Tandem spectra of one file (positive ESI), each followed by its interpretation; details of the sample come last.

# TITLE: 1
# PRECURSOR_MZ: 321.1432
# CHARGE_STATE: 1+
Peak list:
(321.1445,100) [C16H21N2O5+ precursor]
(303.1685,5)
(303.1338,56) [C16H19N2O4+ (loss of H2O)]
(303.0963,8)
(303.0527,5)
(289.1552,8)
(289.1193,18) [C15H17N2O4+ (loss of CH4O)]
(289.0826,5)
(285.1226,4) [C16H17N2O3+ (loss of 2 H2O)]
(275.1000,4)
(271.1080,8) [C15H15N2O3+ (loss of CH6O2)]
(261.1234,9) [C14H17N2O3+ (loss of C2H4O2)]
(243.1134,26) [C14H15N2O2+ (loss of C2H6O3)]
(164.0706,4) [C9H10NO2+]
(131.0493,5) [C9H7O+]
(121.0652,11) [C8H9O+]
(120.0811,4) [C8H10N+]
(99.0446,7) [C5H7O2+]
$$$$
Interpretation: Best ion formula, uncertain: C16H21N2O5+. A better scan would help confirm this. Elutes at 173 s.
Chance of each structure for C16H20N2O5 [M+H]+: COCCNC(=O)c1onc(-c2ccc(OC)cc2)c1C(C)O: 0.10; not listed: 0.90

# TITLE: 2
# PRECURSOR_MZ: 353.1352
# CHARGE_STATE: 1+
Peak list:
(353.1339,100) [C16H21N2O7+ precursor]
(336.1102,4) [C16H18NO7+ (loss of NH3)]
(335.1609,13)
(335.1236,67) [C16H19N2O6+ (loss of H2O)]
(335.0796,6)
(321.1457,7)
(321.1082,10) [C15H17N2O6+ (loss of CH4O)]
(318.0988,4) [C16H16NO6+ (loss of H2O + NH3)]
(317.1119,12)
(307.1302,12) [C15H19N2O5+ (loss of CH2O2)]
(303.1349,5)
(303.0978,5) [C15H15N2O5+ (loss of CH6O2)]
(289.1190,13) [C15H17N2O4+ (loss of CH2O2 + H2O)]
(275.1026,15) [C14H15N2O4+ (loss of C2H6O3)]
(273.1225,5)
(261.1222,7)
(257.0927,12) [C14H13N2O3+ (loss of C2H8O4)]
(229.0973,6) [C13H13N2O2+]
$$$$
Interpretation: Best ion formula, uncertain: C16H21N2O7+. Elutes at 164 s.

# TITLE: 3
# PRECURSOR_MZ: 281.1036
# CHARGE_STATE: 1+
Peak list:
(281.1027,100) [C14H17O6+ precursor]
(263.1303,34)
(263.0947,49)
(263.0537,37)
(249.0910,51)
(245.1156,36)
(235.0951,47)
(221.0785,55)
(221.0442,51) [C11H9O5+ (loss of C3H8O)]
(217.0845,51)
(203.0694,69)
(203.0347,34) [C11H7O4+ (loss of C3H10O2)]
(193.0857,35) [C11H13O3+ (loss of C3H4O3)]
(189.0905,42) [C12H13O2+ (loss of C2H4O4)]
(175.0754,63) [C11H11O2+]
(161.0599,46) [C10H9O2+]
(151.0754,70) [C9H11O2+]
(147.0804,40) [C10H11O+]
$$$$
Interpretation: Best ion formula, uncertain: C14H17O6+. A better scan would help confirm this. Elutes at 187 s.

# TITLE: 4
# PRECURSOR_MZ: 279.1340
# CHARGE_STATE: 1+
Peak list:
(279.1342,94) [C14H19N2O4+ precursor]
(261.1607,5)
(261.1234,27) [C14H17N2O3+ (loss of H2O)]
(261.0767,6)
(261.0404,10)
(247.1440,15)
(247.1079,100) [C13H15N2O3+ (loss of CH4O)]
(237.0896,8)
(233.1281,7) [C13H17N2O2+ (loss of CH2O2)]
(233.0821,5) [C13H13O4+ (loss of CH6N2)]
(229.0972,62) [C13H13N2O2+ (loss of CH6O2)]
(219.1165,6)
(219.0655,5) [C12H11O4+ (loss of C2H8N2)]
(215.0712,5) [C13H11O3+ (loss of CH8N2O)]
(203.1179,23) [C12H15N2O+ (loss of C2H4O3)]
(191.0703,5) [C11H11O3+ (loss of C3H8N2O)]
(162.0916,5) [C10H12NO+]
(158.0602,28) [C10H8NO+]
$$$$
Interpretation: Best ion formula, uncertain: C14H19N2O4+. A better scan would help confirm this. Elutes at 172 s.

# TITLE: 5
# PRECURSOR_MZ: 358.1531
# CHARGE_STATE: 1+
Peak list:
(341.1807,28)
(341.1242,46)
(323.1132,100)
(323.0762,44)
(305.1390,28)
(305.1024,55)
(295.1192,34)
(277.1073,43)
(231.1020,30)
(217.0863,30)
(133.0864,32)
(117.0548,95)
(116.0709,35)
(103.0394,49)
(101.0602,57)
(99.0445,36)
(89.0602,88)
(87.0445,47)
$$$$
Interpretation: Small ions: 117.0548 C5H9O3+, 116.0709 C5H10NO2+, 103.0394 C4H7O3+, 89.0602 C4H9O2+, 87.0445 C4H7O2+. Possible markers: 89.0602 (polyethylene glycol unit). No confident formula. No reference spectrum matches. Elutes at 175 s.

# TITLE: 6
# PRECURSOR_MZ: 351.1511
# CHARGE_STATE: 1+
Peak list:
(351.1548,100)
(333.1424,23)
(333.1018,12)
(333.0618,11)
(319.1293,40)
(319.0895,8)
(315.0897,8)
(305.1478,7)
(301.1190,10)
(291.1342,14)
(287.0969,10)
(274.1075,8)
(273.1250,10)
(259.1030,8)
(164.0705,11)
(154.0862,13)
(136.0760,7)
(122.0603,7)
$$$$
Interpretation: Mass differences fit H2O to 333.1424, CH2O2 to 305.1478. No confident formula. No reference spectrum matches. Elutes at 177 s.

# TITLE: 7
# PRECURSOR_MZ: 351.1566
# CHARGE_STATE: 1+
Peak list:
(351.1554,100) [C17H23N2O6+ precursor]
(333.1446,39) [C17H21N2O5+ (loss of H2O)]
(333.1060,24)
(333.0612,6)
(319.1286,39) [C16H19N2O5+ (loss of CH4O)]
(319.0921,6)
(315.0937,7)
(315.0513,5)
(307.1662,5) [C16H23N2O4+ (loss of CO2)]
(305.1482,6)
(301.1176,12) [C16H17N2O4+ (loss of CH6O2)]
(291.1335,7) [C15H19N2O4+ (loss of C2H4O2)]
(287.0959,6)
(273.1230,12) [C15H17N2O3+ (loss of C2H6O3)]
(273.0843,5)
(259.1067,5) [C11H17NO6+•]
(164.0711,6) [C9H10NO2+]
(146.0601,6) [C9H8NO+]
$$$$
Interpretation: Best ion formula, uncertain: C17H23N2O6+. Elutes at 172 s.

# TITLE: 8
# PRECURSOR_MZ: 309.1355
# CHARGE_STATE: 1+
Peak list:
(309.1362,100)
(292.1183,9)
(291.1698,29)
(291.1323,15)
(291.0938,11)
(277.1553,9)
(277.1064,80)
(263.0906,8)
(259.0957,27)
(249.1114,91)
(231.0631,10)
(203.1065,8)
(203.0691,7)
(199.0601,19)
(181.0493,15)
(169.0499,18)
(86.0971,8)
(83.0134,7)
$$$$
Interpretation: Small ions: 86.0971 C5H12N+, 83.0134 C4H3O2+. No confident formula. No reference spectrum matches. Elutes at 178 s.

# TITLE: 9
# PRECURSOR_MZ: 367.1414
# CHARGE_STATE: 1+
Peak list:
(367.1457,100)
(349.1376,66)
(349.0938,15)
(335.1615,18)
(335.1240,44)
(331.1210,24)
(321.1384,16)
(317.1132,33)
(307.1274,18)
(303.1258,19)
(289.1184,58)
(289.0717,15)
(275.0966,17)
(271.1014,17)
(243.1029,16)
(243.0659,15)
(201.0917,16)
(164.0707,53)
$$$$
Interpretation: Mass differences fit 2 H2O to 331.1210, CH2O2 to 321.1384, CH2O2 + H2O to 303.1258. No confident formula. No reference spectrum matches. Elutes at 188 s.

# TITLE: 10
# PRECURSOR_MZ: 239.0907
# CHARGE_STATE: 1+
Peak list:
(239.0921,63) [C12H15O5+ precursor]
(221.0798,62)
(207.0630,55)
(193.0857,81) [C11H13O3+ (loss of CH2O2)]
(193.0493,42) [C10H9O4+ (loss of C2H6O)]
(179.0695,100)
(179.0340,36) [C9H7O4+ (loss of C3H8O)]
(175.0753,41) [C11H11O2+ (loss of CH2O2 + H2O)]
(165.0546,49) [C9H9O3+ (loss of C3H6O2)]
(161.0958,36) [C11H13O+ (loss of CH2O4)]
(161.0598,67) [C10H9O2+ (loss of C2H6O3)]
(151.0756,62) [C9H11O2+ (loss of C3H4O3)]
(147.0805,33) [C10H11O+ (loss of C2H4O4)]
(137.0600,42) [C8H9O2+]
(133.0649,42) [C9H9O+]
(123.0806,33) [C8H11O+]
(119.0860,30) [C9H11+]
(105.0704,43) [C8H9+]
$$$$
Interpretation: Likely formula C12H14O5 ([M+H]+, ion C12H15O5+). Elutes at 180 s.

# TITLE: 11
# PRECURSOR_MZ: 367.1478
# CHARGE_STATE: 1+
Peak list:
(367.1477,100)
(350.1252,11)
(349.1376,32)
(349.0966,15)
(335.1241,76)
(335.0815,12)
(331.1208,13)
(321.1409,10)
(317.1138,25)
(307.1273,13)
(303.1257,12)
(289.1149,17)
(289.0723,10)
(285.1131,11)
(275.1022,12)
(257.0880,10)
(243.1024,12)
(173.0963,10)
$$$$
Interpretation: Mass differences fit H2O to 349.1376, CH4O to 335.1241, C2H4O2 to 307.1273. No confident formula. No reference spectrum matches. Elutes at 185 s.

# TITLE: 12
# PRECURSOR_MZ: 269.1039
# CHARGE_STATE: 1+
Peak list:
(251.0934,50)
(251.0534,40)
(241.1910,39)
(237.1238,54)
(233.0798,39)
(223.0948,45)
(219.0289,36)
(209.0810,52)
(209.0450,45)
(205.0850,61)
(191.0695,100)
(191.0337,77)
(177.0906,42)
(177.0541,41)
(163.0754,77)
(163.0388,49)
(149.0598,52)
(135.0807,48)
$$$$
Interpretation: Mass differences fit H2O to 251.0934. No confident formula. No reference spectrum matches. Elutes at 176 s.

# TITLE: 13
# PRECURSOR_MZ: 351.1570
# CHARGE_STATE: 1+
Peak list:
(351.1561,100) [C17H23N2O6+ precursor]
(333.1447,29) [C17H21N2O5+ (loss of H2O)]
(333.1062,11)
(319.1299,15) [C16H19N2O5+ (loss of CH4O)]
(307.1656,5) [C16H23N2O4+ (loss of CO2)]
(305.1500,4) [C16H21N2O4+ (loss of CH2O2)]
(305.1132,5) [C15H17N2O5+ (loss of C2H6O)]
(301.1185,8) [C16H17N2O4+ (loss of CH6O2)]
(298.0930,8)
(291.1346,6) [C15H19N2O4+ (loss of C2H4O2)]
(289.1549,6) [C16H21N2O3+ (loss of CH2O3)]
(287.0999,5)
(275.1395,4) [C15H19N2O3+ (loss of C2H4O3)]
(273.1233,5) [C15H17N2O3+ (loss of C2H6O3)]
(273.0879,4) [C14H13N2O4+ (loss of C3H10O2)]
(257.1294,4) [C15H17N2O2+ (loss of C2H6O4)]
(164.0707,5) [C9H10NO2+]
(99.0447,4) [C5H7O2+]
$$$$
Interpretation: Best ion formula, uncertain: C17H23N2O6+. A better scan would help confirm this. Elutes at 162 s.

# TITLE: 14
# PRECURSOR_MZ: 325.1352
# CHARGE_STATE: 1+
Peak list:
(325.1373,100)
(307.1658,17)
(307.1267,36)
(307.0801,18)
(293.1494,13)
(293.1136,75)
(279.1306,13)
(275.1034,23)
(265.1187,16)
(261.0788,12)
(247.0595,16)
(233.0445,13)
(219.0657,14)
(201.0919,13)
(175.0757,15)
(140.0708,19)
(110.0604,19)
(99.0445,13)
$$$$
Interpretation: Mass differences fit H2O to 307.1267, CH2O2 to 279.1306. No confident formula. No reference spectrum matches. Elutes at 173 s.

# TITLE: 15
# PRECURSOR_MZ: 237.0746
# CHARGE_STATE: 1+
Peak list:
(237.0741,100) [C10H14NaO5+ precursor]
(219.0659,15)
(219.0297,18)
(205.0966,53)
(205.0491,38)
(195.0640,17) [C8H12NaO4+ (loss of C2H2O)]
(191.0693,20) [C9H12NaO3+ (loss of CH2O2)]
(177.0893,15)
(177.0544,67) [C10H9O3+ (loss of H5NaO2)]
(163.0752,18) [C10H11O2+ (loss of H3NaO3)]
(159.0806,11)
(149.0960,13)
(149.0599,13) [C9H9O2+ (loss of CH5NaO3)]
(135.0804,12) [C9H11O+]
(121.0653,11) [C8H9O+]
(103.0394,13) [C4H7O3+]
(99.0445,20) [C5H7O2+]
(91.0548,15) [C7H7+]
$$$$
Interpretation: Best ion formula, uncertain: C10H14NaO5+. Another ion of the same compound would help confirm this. Elutes at 176 s.

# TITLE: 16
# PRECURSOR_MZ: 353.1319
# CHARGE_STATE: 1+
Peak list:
(353.1313,100) [C17H19F2N2O4+ precursor]
(336.1088,13)
(335.1605,51)
(335.1231,66) [C17H17F2N2O3+ (loss of H2O)]
(335.0793,14)
(321.1457,39)
(321.1091,17)
(317.1101,18) [C17H15F2N2O2+ (loss of 2 H2O)]
(317.0669,14)
(307.1279,15) [C16H17F2N2O2+ (loss of CH2O2)]
(303.1348,18) [C16H19N2O4+ (loss of CF2)]
(289.1139,14) [C16H15F2N2O+ (loss of CH2O2 + H2O)]
(289.0732,13)
(275.1399,19) [C15H19N2O3+ (loss of C2F2O)]
(275.1011,16) [C15H13F2N2O+ (loss of C2H6O3)]
(261.1221,13) [C15H15F2N2+ (loss of C2H4O4)]
(164.0711,16) [C9H10NO2+]
(85.0292,15) [C4H5O2+]
$$$$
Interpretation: Best ion formula, uncertain: C17H19F2N2O4+. Elutes at 166 s.

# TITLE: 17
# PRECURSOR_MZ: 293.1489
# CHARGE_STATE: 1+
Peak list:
(293.1505,100) [C15H21N2O4+ precursor]
(275.1393,18) [C15H19N2O3+ (loss of H2O)]
(275.1027,17)
(275.0555,6)
(261.1238,39) [C14H17N2O3+ (loss of CH4O)]
(261.0883,7)
(193.0499,10) [C10H9O4+]
(169.0495,11) [C8H9O4+]
(165.0547,17) [C9H9O3+]
(155.0342,8) [C7H7O4+]
(137.0600,7) [C8H9O2+]
(127.0393,10) [C6H7O3+]
(121.0287,10) [C7H5O2+]
(109.0289,6) [C6H5O2+]
(99.0446,6) [C5H7O2+]
(89.0603,9)
(87.0445,6) [C4H7O2+]
(85.0290,27) [C4H5O2+]
$$$$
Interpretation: Likely formula C15H20N2O4 ([M+H]+, ion C15H21N2O4+). Elutes at 171 s.

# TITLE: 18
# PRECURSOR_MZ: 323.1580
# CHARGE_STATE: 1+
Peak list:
(323.1609,100) [C16H23N2O5+ precursor]
(305.1498,39) [C16H21N2O4+ (loss of H2O)]
(305.1115,16)
(305.0678,5)
(291.1342,28) [C15H19N2O4+ (loss of CH4O)]
(291.0982,8)
(287.1392,18) [C16H19N2O3+ (loss of 2 H2O)]
(277.1160,5)
(273.1239,11) [C15H17N2O3+ (loss of CH6O2)]
(263.1389,4) [C14H19N2O3+ (loss of C2H4O2)]
(263.1001,5)
(259.1056,5)
(245.1283,6) [C14H17N2O2+ (loss of C2H6O3)]
(231.1134,4) [C13H15N2O2+ (loss of C3H8O3)]
(193.1093,5) [C11H15NO2+•]
(138.0916,6) [C8H12NO+]
(131.0527,6)
(88.0762,11) [C4H10NO+]
$$$$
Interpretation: Best ion formula, uncertain: C16H23N2O5+. Another ion of the same compound would help confirm this. Elutes at 170 s.

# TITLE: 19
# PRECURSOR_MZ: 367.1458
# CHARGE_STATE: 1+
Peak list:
(367.1464,100) [C21H20FN2O3+ precursor]
(349.1362,75) [C21H18FN2O2+ (loss of H2O)]
(349.0938,24)
(335.1244,73)
(335.0797,22)
(331.1214,19) [C21H17NO3+•]
(321.1392,20) [C20H18FN2O+ (loss of CH2O2)]
(317.1132,38)
(307.1277,23)
(289.1178,23)
(289.0730,27) [C18H11NO3+•]
(275.1043,21)
(271.0999,21)
(243.1025,19) [C15H15O3+]
(215.1070,19) [C14H15O2+]
(173.0966,20) [C12H13O+]
(164.0707,99) [C9H10NO2+]
(136.0763,22)
$$$$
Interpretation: Best ion formula, uncertain: C21H20FN2O3+. A better scan would help confirm this. Elutes at 186 s.

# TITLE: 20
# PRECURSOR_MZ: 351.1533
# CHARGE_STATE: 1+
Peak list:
(351.1560,100) [C17H23N2O6+ precursor]
(333.1443,31) [C17H21N2O5+ (loss of H2O)]
(333.1043,14)
(333.0601,6)
(319.1298,27) [C16H19N2O5+ (loss of CH4O)]
(319.0915,6)
(305.1095,7)
(301.1186,11) [C16H17N2O4+ (loss of CH6O2)]
(291.1338,8) [C15H19N2O4+ (loss of C2H4O2)]
(287.0963,6)
(273.1214,7) [C12H19NO6+•]
(196.0971,10) [C10H14NO3+]
(189.0918,5) [C12H13O2+]
(164.0705,21) [C9H10NO2+]
(152.0709,5) [C8H10NO2+]
(138.0551,6) [C7H8NO2+]
(110.0605,8) [C6H8NO+]
(99.0446,6) [C5H7O2+]
$$$$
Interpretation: Best ion formula, uncertain: C17H23N2O6+. Elutes at 174 s.

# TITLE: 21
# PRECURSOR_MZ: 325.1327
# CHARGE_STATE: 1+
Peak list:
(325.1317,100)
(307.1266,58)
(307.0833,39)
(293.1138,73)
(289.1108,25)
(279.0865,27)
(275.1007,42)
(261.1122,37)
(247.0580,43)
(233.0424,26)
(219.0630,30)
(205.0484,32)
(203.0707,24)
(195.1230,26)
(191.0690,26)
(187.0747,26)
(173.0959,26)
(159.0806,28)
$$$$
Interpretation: No confident formula. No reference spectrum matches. Elutes at 179 s.

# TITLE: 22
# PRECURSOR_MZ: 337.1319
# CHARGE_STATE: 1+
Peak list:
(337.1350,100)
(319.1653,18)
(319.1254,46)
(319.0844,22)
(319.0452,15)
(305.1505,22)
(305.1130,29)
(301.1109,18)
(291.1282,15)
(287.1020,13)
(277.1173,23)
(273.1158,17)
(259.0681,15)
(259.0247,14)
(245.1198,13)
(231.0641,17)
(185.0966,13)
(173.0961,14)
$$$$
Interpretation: Probably not a sample metabolite as such: calcium adduct ion, CaC17H24NO2Na+. Elutes at 186 s.

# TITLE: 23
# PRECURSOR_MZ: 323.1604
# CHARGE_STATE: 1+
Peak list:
(323.1607,100) [C16H23N2O5+ precursor]
(305.1499,47) [C16H21N2O4+ (loss of H2O)]
(305.1133,22)
(291.1345,14) [C15H19N2O4+ (loss of CH4O)]
(291.0980,8)
(287.1388,11) [C16H19N2O3+ (loss of 2 H2O)]
(277.1185,6) [C14H17N2O4+ (loss of C2H6O)]
(273.1239,13) [C15H17N2O3+ (loss of CH6O2)]
(273.0888,4)
(263.1394,5) [C14H19N2O3+ (loss of C2H4O2)]
(263.1028,5) [C13H15N2O4+ (loss of C3H8O)]
(261.1612,5) [C15H21N2O2+ (loss of CH2O3)]
(259.1099,4) [C14H15N2O3+ (loss of C2H8O2)]
(245.0939,6) [C13H13N2O3+ (loss of C3H10O2)]
(238.1324,6) [C12H18N2O3+•]
(237.1235,11) [C12H17N2O3+ (loss of C4H6O2)]
(231.1139,4) [C13H15N2O2+ (loss of C3H8O3)]
(205.0985,7) [C11H13N2O2+]
$$$$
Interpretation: Best ion formula, uncertain: C16H23N2O5+. Elutes at 166 s.

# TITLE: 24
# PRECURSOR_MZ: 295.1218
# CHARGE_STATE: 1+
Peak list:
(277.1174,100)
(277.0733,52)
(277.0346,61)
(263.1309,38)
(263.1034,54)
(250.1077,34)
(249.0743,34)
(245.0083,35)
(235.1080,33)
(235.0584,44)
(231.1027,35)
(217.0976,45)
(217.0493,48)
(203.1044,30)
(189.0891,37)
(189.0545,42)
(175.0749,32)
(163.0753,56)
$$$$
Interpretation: No confident formula. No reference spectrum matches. Elutes at 180 s.

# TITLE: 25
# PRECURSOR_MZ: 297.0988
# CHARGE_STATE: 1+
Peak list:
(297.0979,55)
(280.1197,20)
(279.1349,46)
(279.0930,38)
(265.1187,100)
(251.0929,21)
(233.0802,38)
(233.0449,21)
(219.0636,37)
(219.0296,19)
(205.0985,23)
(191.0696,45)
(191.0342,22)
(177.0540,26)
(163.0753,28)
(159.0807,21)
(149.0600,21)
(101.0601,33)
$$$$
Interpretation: Likely metal adduct ion. Elutes at 167 s.

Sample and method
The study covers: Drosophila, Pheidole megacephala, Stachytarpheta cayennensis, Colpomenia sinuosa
MS platform: Q Exactive
Method: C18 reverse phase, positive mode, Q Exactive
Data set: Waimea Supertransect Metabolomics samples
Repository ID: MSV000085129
